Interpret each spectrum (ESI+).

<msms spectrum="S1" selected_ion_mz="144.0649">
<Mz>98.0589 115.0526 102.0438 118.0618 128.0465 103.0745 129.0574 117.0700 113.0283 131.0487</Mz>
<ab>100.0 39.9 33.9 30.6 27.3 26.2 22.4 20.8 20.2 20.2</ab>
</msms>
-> Ion formula probably C6H10NO3+. Some main peaks are unassigned, so the spectrum may be mixed. tR 1.8 min.

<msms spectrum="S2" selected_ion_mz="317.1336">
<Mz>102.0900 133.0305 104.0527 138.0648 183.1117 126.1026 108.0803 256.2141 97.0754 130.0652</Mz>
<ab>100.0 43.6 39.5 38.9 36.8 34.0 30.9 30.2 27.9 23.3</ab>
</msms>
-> Unassigned. tR 3.4 min.

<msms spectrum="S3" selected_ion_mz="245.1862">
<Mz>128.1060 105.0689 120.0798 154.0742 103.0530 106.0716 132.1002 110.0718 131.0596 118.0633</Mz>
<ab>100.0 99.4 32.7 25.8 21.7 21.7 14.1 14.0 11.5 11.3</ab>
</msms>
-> Tentative formulas, best first: C12H25N2O3+, score 0.12. tR 3.5 min.

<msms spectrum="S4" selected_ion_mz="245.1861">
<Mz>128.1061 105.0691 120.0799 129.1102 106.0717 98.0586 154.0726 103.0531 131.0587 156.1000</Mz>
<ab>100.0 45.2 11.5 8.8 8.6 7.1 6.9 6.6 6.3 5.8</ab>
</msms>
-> Tentative formulas, best first: C12H25N2O3+, score 0.14. tR 3.6 min.

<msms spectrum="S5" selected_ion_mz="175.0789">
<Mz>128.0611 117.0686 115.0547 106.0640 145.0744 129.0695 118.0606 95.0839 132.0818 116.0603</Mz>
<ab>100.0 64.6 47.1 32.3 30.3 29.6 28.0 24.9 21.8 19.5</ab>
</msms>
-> No annotation. tR 3.5 min.

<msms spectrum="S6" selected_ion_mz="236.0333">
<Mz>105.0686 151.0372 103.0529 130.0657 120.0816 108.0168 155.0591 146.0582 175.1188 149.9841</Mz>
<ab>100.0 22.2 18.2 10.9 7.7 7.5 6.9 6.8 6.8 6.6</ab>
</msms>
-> Tentative formulas, best first: C11H10NO3S+, score 0.13. Small ions: 108.0168 C4H2N3O+. tR 1.7 min.

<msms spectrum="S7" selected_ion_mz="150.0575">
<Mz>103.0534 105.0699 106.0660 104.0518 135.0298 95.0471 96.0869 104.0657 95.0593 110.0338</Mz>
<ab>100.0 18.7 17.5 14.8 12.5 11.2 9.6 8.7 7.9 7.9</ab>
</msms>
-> Ion formula probably C5H12NO2S+. Some main peaks are unassigned, so the spectrum may be mixed. tR 1.9 min.

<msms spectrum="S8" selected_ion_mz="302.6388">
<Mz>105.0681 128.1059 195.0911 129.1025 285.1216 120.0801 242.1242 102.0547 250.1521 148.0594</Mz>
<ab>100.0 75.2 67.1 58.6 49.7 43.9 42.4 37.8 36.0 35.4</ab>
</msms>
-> Small ions: 102.0547 C4H8NO2+. tR 3.5 min.

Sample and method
Organism or sample type: Photorhabdus or Xenorhabdus
Acquired on: impact
Preparation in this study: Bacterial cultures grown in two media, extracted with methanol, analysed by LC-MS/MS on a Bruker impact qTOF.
Run details: method: Bruker impact qTOF LC-MS/MS; extract: methanol; material: bacterial culture extract
Project: PhotoXeno Thai screen
